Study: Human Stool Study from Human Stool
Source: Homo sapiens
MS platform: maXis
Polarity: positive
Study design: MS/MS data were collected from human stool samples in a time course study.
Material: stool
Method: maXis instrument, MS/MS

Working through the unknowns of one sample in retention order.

{"title": 1, "precursor": 371.2631, "retentionTimeS": 481, "mzs": [105.0704, 107.0867, 119.0880, 121.1017, 131.0854, 133.1021, 135.1171, 143.0864, 145.1025, 147.1179, 148.1213, 149.1345, 157.1020, 159.1172, 161.1335, 171.1174, 173.1337, 185.1327, 187.1497, 197.1347, 199.1504, 201.1642, 211.1492, 213.1662, 225.1623, 227.1819, 237.1633, 247.1435, 265.1512, 268.2641, 269.2639, 307.2446, 325.2551, 326.2621, 353.2490, 355.2659], "intensities": [116, 256, 204, 183, 192, 191, 147, 103, 538, 1000, 120, 113, 123, 250, 209, 200, 118, 172, 152, 203, 351, 137, 157, 290, 120, 109, 111, 105, 130, 415, 143, 225, 389, 120, 153, 114], "ion": ["C8H9+", "C8H11+", "", "C9H13+", "C10H11+", "C10H13+", "C10H15+", "C11H11+", "C11H13+", "C11H15+", "", "C11H17+", "C12H13+", "C12H15+", "C12H17+", "C13H15+", "C13H17+", "C14H17+", "C14H19+", "C15H17+", "C15H19+", "C15H21+", "C16H19+", "C16H21+", "C17H21+", "C17H23+", "C18H21+", "", "", "", "", "C23H31+ loss of CH2O2 + H2O", "C23H33O+ loss of CH2O2", "", "C24H33O2+ loss of H2O", ""]}
-> Likely formula C24H36O4 ([M+H-H2O]+, ion C24H35O3+). This scan alone may not settle the call. Estimated probability 0.72.
Candidates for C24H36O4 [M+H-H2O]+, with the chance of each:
- 3,12-Diketocholanic acid, CC(CCC(=O)O)C1CCC2C3CCC4CC(=O)CCC4(C)C3CC(=O)C12C, p=0.49
- 7,12-Dioxo-5beta-cholan-24-oic acid, CC(CCC(=O)O)C1CCC2C3C(=O)CC4CCCCC4(C)C3CC(=O)C12C, p=0.03
- not listed, p=0.48

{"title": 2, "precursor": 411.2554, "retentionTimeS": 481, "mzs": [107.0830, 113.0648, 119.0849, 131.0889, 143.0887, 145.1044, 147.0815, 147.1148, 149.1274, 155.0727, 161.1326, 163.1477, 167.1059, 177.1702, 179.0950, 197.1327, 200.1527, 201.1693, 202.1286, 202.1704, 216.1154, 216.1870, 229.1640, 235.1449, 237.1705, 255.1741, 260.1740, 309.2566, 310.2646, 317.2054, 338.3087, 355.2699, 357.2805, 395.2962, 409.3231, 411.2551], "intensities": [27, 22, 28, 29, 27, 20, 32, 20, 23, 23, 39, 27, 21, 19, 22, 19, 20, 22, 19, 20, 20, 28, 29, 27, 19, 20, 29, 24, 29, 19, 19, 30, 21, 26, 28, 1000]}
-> Best ion formula, uncertain: C24H36NaO4+. This ion alone may not settle the call.

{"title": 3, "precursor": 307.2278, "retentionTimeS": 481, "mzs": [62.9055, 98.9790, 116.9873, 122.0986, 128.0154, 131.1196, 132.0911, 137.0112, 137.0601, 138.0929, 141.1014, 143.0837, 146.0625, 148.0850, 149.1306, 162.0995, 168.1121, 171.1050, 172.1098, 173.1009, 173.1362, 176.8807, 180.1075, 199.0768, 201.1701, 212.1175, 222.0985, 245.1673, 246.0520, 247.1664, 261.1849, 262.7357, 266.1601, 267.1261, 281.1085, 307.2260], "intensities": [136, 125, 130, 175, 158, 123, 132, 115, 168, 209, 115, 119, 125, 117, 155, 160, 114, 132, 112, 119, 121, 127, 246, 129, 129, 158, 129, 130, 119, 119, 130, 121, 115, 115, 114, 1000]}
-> Best ion formula, uncertain: C17H32NaO3+. This ion alone may not settle the call. Some main peaks are unassigned, so the spectrum may be mixed.

{"title": 4, "precursor": 285.2451, "retentionTimeS": 482, "mzs": [91.0552, 92.0574, 93.0714, 95.0865, 96.0919, 97.0669, 99.0876, 105.0711, 106.0739, 107.0877, 108.0886, 109.0657, 109.1025, 111.0828, 115.0564, 116.9763, 119.0859, 120.0927, 121.1019, 122.1051, 123.1177, 131.0807, 133.1035, 135.0447, 135.1172, 143.0491, 145.1340, 147.1180, 148.1243, 149.1323, 150.1369, 151.1482, 171.0459, 175.1538, 201.0553, 206.1183], "intensities": [427, 93, 240, 1000, 62, 82, 46, 251, 51, 447, 62, 57, 734, 139, 56, 50, 189, 81, 219, 61, 102, 98, 147, 114, 339, 99, 48, 183, 48, 241, 70, 77, 76, 75, 282, 51], "ion": ["C7H7+", "", "C7H9+", "C7H11+", "", "C6H9O+", "", "C8H9+", "", "C8H11+", "", "C7H9O+", "C8H13+", "", "", "", "C9H11+", "", "C9H13+", "", "C9H15+", "", "", "", "C10H15+", "", "", "C11H15+", "", "C11H17+", "", "C11H19+", "", "", "", ""]}
-> Best ion formula, uncertain: C17H33O3+. This scan alone may not settle the call. Estimated probability 0.88.

{"title": 5, "precursor": 457.3350, "retentionTimeS": 491, "mzs": [107.0870, 109.1037, 119.0854, 121.1034, 123.1171, 131.0859, 133.1019, 135.1182, 145.1021, 149.0959, 149.1347, 159.1183, 161.1315, 163.1503, 165.0909, 173.1339, 175.1485, 177.1631, 186.1379, 187.1494, 189.1640, 191.1808, 195.1433, 199.1460, 201.1638, 202.1699, 203.1807, 205.1598, 213.1648, 215.1414, 215.1806, 219.1735, 411.3328, 413.2720, 421.3037, 457.3355], "intensities": [470, 236, 345, 785, 231, 255, 326, 321, 625, 381, 291, 540, 333, 355, 798, 497, 232, 477, 231, 738, 872, 398, 224, 263, 1000, 432, 373, 557, 302, 250, 328, 408, 227, 260, 226, 340], "ion": ["C8H11+", "", "C9H11+", "C9H13+", "C9H15+", "C10H11+", "C10H13+", "C10H15+", "C11H13+", "C10H13O+", "C11H17+", "C12H15+", "C12H17+", "C12H19+", "C10H13O2+", "C13H17+", "C13H19+", "C13H21+", "", "C14H19+", "C14H21+", "C14H23+", "", "", "C15H21+", "", "C15H23+", "C14H21O+", "C16H21+", "C15H19O+", "C16H23+", "C15H23O+", "", "C26H37O4+ loss of C3H8", "", "C29H45O4+ precursor"]}
-> Likely formula C29H44O4 ([M+H]+, ion C29H45O4+). This scan alone may not settle the call. Estimated probability 0.72.
Candidates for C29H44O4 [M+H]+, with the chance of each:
- 30-Norhederagenin, C=C1CCC2(C(=O)O)CCC3(C)C(=CCC4C5(C)CCC(O)C(C)(CO)C5CCC43C)C2C1, p=0.15
- CC1CCCC2(C(=O)O)CCC3(C)C(=CCC4C5(C)CC(O)C(=O)C(C)(C)C5CCC43C)C12, p=0.03
- not listed, p=0.82

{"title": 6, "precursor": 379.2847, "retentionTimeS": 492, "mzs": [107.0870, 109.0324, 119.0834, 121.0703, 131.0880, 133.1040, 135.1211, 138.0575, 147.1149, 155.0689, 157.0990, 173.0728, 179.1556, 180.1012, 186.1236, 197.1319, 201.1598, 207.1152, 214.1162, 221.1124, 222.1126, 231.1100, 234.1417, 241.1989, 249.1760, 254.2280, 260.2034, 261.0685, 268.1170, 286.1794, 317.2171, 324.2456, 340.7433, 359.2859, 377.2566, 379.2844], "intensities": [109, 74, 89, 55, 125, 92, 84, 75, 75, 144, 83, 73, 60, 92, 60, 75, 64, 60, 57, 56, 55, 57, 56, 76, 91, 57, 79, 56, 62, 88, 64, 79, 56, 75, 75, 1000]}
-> Best ion formula, uncertain: C23H39O4+.

{"title": 7, "precursor": 455.3550, "retentionTimeS": 493, "mzs": [95.0877, 105.0715, 107.0864, 109.1004, 119.0874, 121.1035, 131.0875, 133.1014, 135.1195, 145.1026, 147.1167, 149.0982, 149.1314, 159.1156, 161.1344, 165.0909, 173.1333, 175.1494, 177.1327, 177.1618, 179.1447, 187.1485, 189.0924, 189.1649, 191.1802, 199.1496, 201.1632, 203.1409, 203.1789, 205.1938, 206.1595, 217.1951, 219.1769, 245.2256, 413.2684, 414.2708], "intensities": [300, 397, 402, 520, 631, 438, 283, 415, 427, 545, 439, 406, 385, 272, 499, 296, 402, 702, 307, 808, 447, 575, 311, 858, 641, 318, 624, 320, 564, 272, 291, 393, 456, 408, 1000, 432], "ion": ["", "C8H9+", "C8H11+", "C8H13+", "C9H11+", "", "C10H11+", "C10H13+", "", "C11H13+", "C11H15+", "C10H13O+", "C11H17+", "C12H15+", "C12H17+", "C10H13O2+", "C13H17+", "C13H19+", "", "", "C12H19O+", "C14H19+", "C12H13O2+", "C14H21+", "C14H23+", "C15H19+", "C15H21+", "", "C15H23+", "C15H25+", "", "C16H25+", "C15H23O+", "C18H29+", "", ""]}
-> Best ion formula, uncertain: C30H47O3+. Estimated probability 0.80.

{"title": 8, "precursor": 455.3197, "retentionTimeS": 495, "mzs": [95.0853, 109.1007, 123.1178, 131.0871, 133.1023, 135.1184, 145.1010, 147.1172, 149.1354, 157.1019, 161.1339, 173.1342, 175.1519, 177.1642, 187.1486, 189.1628, 191.1789, 194.1221, 201.1667, 202.1704, 203.1836, 205.1561, 207.1095, 213.1672, 217.1609, 219.1393, 220.1423, 229.1236, 229.1942, 231.1399, 233.1535, 315.2356, 413.2677, 414.2714, 415.2733, 455.3237], "intensities": [285, 239, 308, 288, 391, 262, 283, 388, 275, 263, 800, 690, 303, 913, 708, 638, 312, 252, 465, 290, 277, 309, 283, 365, 263, 573, 352, 241, 267, 252, 989, 244, 1000, 350, 239, 411], "ion": ["C7H11+", "C8H13+", "C9H15+", "C10H11+", "C10H13+", "C10H15+", "C11H13+", "C11H15+", "", "C12H13+", "C12H17+", "C13H17+", "", "C13H21+", "C14H19+", "C14H21+", "C14H23+", "", "C15H21+", "", "", "", "", "", "C15H21O+", "C14H19O2+", "", "C15H17O2+", "C17H25+", "C15H19O2+", "C15H21O2+", "C21H31O2+", "C26H37O4+ loss of C3H6", "", "", ""]}
-> Composition C29H43O4+; not identified further. This scan alone may not settle the call. Estimated probability 0.94.

{"title": 9, "precursor": 473.3286, "retentionTimeS": 497, "mzs": [95.0870, 105.0723, 107.0876, 109.1009, 121.1014, 133.1002, 135.1176, 145.1026, 149.0964, 149.1347, 159.1164, 161.1329, 163.1519, 165.0923, 171.1148, 173.1328, 175.1495, 177.1651, 178.1681, 185.1315, 187.1491, 189.1640, 199.1548, 205.1240, 207.1384, 217.1947, 219.1398, 220.1420, 233.1551, 234.1598, 247.1713, 409.3007, 410.3199, 413.2685, 471.3062, 473.3243], "intensities": [91, 73, 68, 101, 221, 161, 114, 94, 69, 147, 96, 113, 74, 374, 98, 277, 169, 1000, 203, 76, 316, 226, 68, 76, 80, 85, 287, 98, 314, 91, 83, 88, 102, 114, 99, 212], "ion": ["C7H11+", "", "C8H11+", "C8H13+", "C9H13+", "C10H13+", "C10H15+", "C11H13+", "C10H13O+", "C11H17+", "C12H15+", "C12H17+", "", "C10H13O2+", "", "C13H17+", "C13H19+", "C13H21+", "", "C14H17+", "C14H19+", "C14H21+", "", "C13H17O2+", "C13H19O2+", "C16H25+", "C14H19O2+", "", "C15H21O2+", "", "C16H23O2+", "C24H41O5+ loss of C5H4", "", "C26H37O4+ loss of C3H8O", "", "C29H45O5+ precursor"]}
-> Best ion formula, uncertain: C29H45O5+. Estimated probability 0.59.

{"title": 10, "precursor": 479.3386, "retentionTimeS": 500, "mzs": [109.0993, 115.0557, 121.1006, 130.0720, 131.0856, 133.1049, 137.0960, 137.1302, 141.0665, 141.1269, 146.1053, 147.1154, 149.0971, 149.1307, 150.1008, 157.1046, 159.1183, 161.0954, 163.1510, 165.0915, 165.1231, 166.0943, 167.0713, 173.1291, 175.1125, 178.1274, 183.1174, 189.1294, 191.1068, 203.1435, 205.1232, 211.1083, 213.1640, 243.1698, 378.3074, 476.3097], "intensities": [101, 94, 95, 93, 89, 196, 170, 119, 111, 106, 111, 109, 700, 112, 128, 150, 152, 130, 155, 1000, 89, 215, 89, 99, 111, 88, 99, 151, 118, 131, 87, 101, 96, 154, 88, 89], "ion": ["", "C9H7+", "C9H13+", "", "C10H11+", "", "C9H13O+", "", "", "C9H17O+", "", "C11H15+", "C10H13O+", "", "", "", "C12H15+", "C11H13O+", "", "C10H13O2+", "", "", "C9H11O3+", "", "C12H15O+", "", "C14H15+", "C13H17O+", "C12H15O2+", "C14H19O+", "C13H17O2+", "", "C16H21+", "", "", ""]}
-> Best ion formula, uncertain: C28H47O6+. This scan alone may not settle the call. Estimated probability 0.68.

{"title": 11, "precursor": 339.2703, "retentionTimeS": 502, "mzs": [105.0697, 119.0872, 121.1007, 129.0713, 131.0873, 132.0928, 133.1052, 135.1156, 143.0792, 147.1181, 157.1011, 159.1175, 163.0751, 171.1177, 173.1324, 175.1093, 181.1029, 185.1332, 187.1501, 201.1634, 211.1505, 213.1605, 225.1665, 227.1794, 229.1926, 231.1740, 265.1949, 281.2356, 295.2414, 296.2411, 297.2299, 321.2613, 321.2995, 322.2642, 323.2990, 339.2698], "intensities": [171, 296, 219, 144, 280, 168, 151, 271, 150, 239, 173, 196, 173, 396, 185, 134, 196, 205, 253, 132, 253, 237, 191, 218, 223, 143, 381, 193, 157, 168, 175, 1000, 143, 506, 134, 351], "ion": ["C8H9+", "C9H11+", "C9H13+", "C10H9+", "C10H11+", "", "", "C10H15+", "", "C11H15+", "C12H13+", "C12H15+", "", "C13H15+", "C13H17+", "", "C14H13+", "C14H17+", "C14H19+", "C15H21+", "C16H19+", "", "C17H21+", "C17H23+", "", "C16H23O+", "C20H25+ loss of C4H10O", "", "C22H31+ loss of C2H4O", "", "", "C24H33+ loss of H2O", "", "", "", "C24H35O+ precursor"]}
-> Best ion formula, uncertain: C24H35O+. Estimated probability 0.53.

{"title": 12, "precursor": 415.2843, "retentionTimeS": 502, "mzs": [93.0711, 107.0868, 109.1013, 119.0847, 121.1018, 133.1009, 135.1181, 147.1182, 149.1348, 151.1140, 161.1345, 162.1337, 169.1005, 174.0806, 175.1495, 181.1221, 189.1635, 195.1378, 201.1622, 211.1441, 215.1817, 221.1533, 229.1573, 229.1953, 243.2122, 247.1637, 248.1719, 257.2254, 261.1824, 275.2014, 321.2583, 339.2720, 357.2811, 358.2852, 413.2675, 415.2847], "intensities": [40, 55, 42, 108, 35, 71, 113, 66, 64, 42, 85, 34, 30, 29, 90, 55, 35, 64, 48, 35, 53, 76, 32, 42, 30, 37, 29, 36, 64, 36, 30, 47, 343, 91, 131, 1000], "ion": ["C7H9+", "C8H11+", "C8H13+", "", "C9H13+", "", "C10H15+", "C11H15+", "", "C10H15O+", "C12H17+", "", "", "", "C13H19+", "", "", "", "", "", "C16H23+", "", "", "", "C18H27+", "", "", "", "C15H26NaO2+", "", "", "C24H35O+ loss of H5NaO3", "", "", "", "C24H40NaO4+ precursor"]}
-> [M+Na]+ of C24H40O4; a weak lead is Hyodeoxycholic acid, CC(CCC(=O)O)C1CCC2C3CC(O)C4CC(O)CCC4(C)C3CCC12C or something close to it. Estimated probability 0.68.
Candidates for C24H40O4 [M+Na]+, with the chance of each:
- Hyodeoxycholic acid, CC(CCC(=O)O)C1CCC2C3CC(O)C4CC(O)CCC4(C)C3CCC12C, p=0.10
- Deoxycholic acid, CC(CCC(=O)O)C1CCC2C3CCC4CC(O)CCC4(C)C3CC(O)C12C, p=0.07
- ChenoDeoxyCholic acid, CC(CCC(=O)O)C1CCC2C3C(O)CC4CC(O)CCC4(C)C3CCC12C, p=0.05
- not listed, p=0.78

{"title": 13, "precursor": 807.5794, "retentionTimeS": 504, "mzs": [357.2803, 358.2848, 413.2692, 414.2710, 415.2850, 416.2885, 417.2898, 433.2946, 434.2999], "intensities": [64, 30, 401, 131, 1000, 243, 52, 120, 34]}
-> Composition C48H80NaO8+; not identified further. This scan alone may not settle the call. Estimated probability 0.91.

{"title": 14, "precursor": 783.5822, "retentionTimeS": 508, "mzs": [135.1182, 147.1179, 161.1327, 189.1637, 195.1393, 215.1814, 221.1553, 229.1960, 243.2113, 247.1711, 261.1868, 321.2587, 337.2552, 338.2586, 339.2709, 340.2742, 355.2661, 356.2695, 357.2819, 358.2847, 359.2896, 371.2601, 372.2667, 373.2764, 374.2804, 375.2902, 391.2830], "intensities": [22, 21, 28, 20, 33, 39, 30, 31, 33, 30, 23, 25, 122, 38, 107, 28, 366, 116, 1000, 277, 36, 55, 21, 233, 59, 41, 25], "ion": ["", "", "", "", "", "", "", "", "", "", "", "", "C24H33O+", "", "C24H35O+", "", "C24H35O2+", "", "C24H37O2+", "", "", "C24H35O3+", "", "C24H37O3+", "", "C24H39O3+", ""]}
-> Best ion formula, uncertain: C48H79O8+. This scan alone may not settle the call. Estimated probability 0.80.

{"title": 15, "precursor": 312.1607, "retentionTimeS": 510, "mzs": [49.9375, 85.0763, 103.0563, 112.0751, 115.0549, 119.0880, 129.0730, 131.0496, 132.0567, 133.1159, 138.0907, 141.0703, 142.0742, 142.1131, 143.0840, 145.1052, 146.0331, 153.0715, 159.0441, 161.0619, 161.0794, 164.1149, 165.9842, 169.0651, 170.0699, 194.1289, 197.0621, 199.0769, 200.0801, 207.0292, 211.1133, 227.0701, 228.0732, 256.0779, 307.1702, 312.1574], "intensities": [37, 38, 116, 57, 91, 36, 46, 124, 36, 39, 50, 592, 71, 35, 54, 41, 35, 55, 67, 61, 39, 35, 37, 1000, 118, 36, 209, 238, 61, 48, 39, 350, 94, 55, 37, 70], "ion": ["", "", "", "C6H10NO+", "C9H7+", "", "C7H13S+", "C9H7O+", "", "", "C8H12NO+", "C11H9+", "", "", "", "C8H17S+", "", "C12H9+", "C10H7O2+", "", "", "", "", "C12H9O+", "", "", "C10H13O2S+", "", "", "", "", "", "", "", "", ""]}
-> Best ion formula, uncertain: C16H26NO3S+. Estimated probability 0.63.

{"title": 16, "precursor": 331.1920, "retentionTimeS": 517, "mzs": [145.0667, 149.0594, 157.0643, 161.0587, 163.0738, 165.0897, 169.0641, 169.1040, 171.1187, 173.0615, 175.0751, 183.0805, 185.0945, 187.0754, 191.1074, 197.0973, 201.0888, 203.1083, 205.1234, 211.1119, 215.1078, 216.1115, 217.1208, 225.1283, 229.1264, 233.1567, 242.1314, 243.1389, 244.1398, 245.1558, 267.1757, 268.1787, 275.1350, 285.1861, 286.1884, 313.1793], "intensities": [68, 122, 132, 79, 70, 116, 79, 144, 75, 197, 84, 91, 70, 137, 373, 180, 131, 120, 78, 96, 1000, 89, 93, 372, 378, 77, 68, 265, 74, 90, 372, 159, 70, 698, 192, 118], "ion": ["C10H9O+", "C9H9O2+", "C11H9O+", "C10H9O2+", "", "C10H13O2+", "C12H9O+", "", "C13H15+", "C11H9O2+", "C11H11O2+", "C13H11O+", "C13H13O+", "C12H11O2+", "C12H15O2+", "C14H13O+", "", "C13H15O2+", "C13H17O2+", "C15H15O+", "C14H15O2+", "", "C14H17O2+", "C16H17O+", "", "C15H21O2+ loss of C5H6O2", "", "C16H19O2+ loss of C4H8O2", "", "C16H21O2+ loss of C4H6O2", "C19H23O+ loss of CH2O2 + H2O", "", "", "C19H25O2+ loss of CH2O2", "", "C20H25O3+ loss of H2O"]}
-> [M+H]+ of C20H26O4; best candidate, uncertain: Carnosol, CC(C)c1cc2c(c(O)c1O)C13CCCC(C)(C)C1CC2OC3=O. Estimated probability 0.63.
Candidates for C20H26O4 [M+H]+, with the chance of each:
- Carnosol, CC(C)c1cc2c(c(O)c1O)C13CCCC(C)(C)C1CC2OC3=O, p=0.63
- CC(C)c1cc2c(c(O)c1O)C1C3CCC(C)(C)C1CC2OC3=O, p=0.05
- CC(C)c1cc(O)c2c(c1O)C1CC3C(C)(C)CCCC23C(=O)O1, p=0.04
- CC(C)C1=CC(=O)C2=C(CCC3C(C)(C)CCCC23C(=O)O)C1=O, p=0.03
- not listed, p=0.25
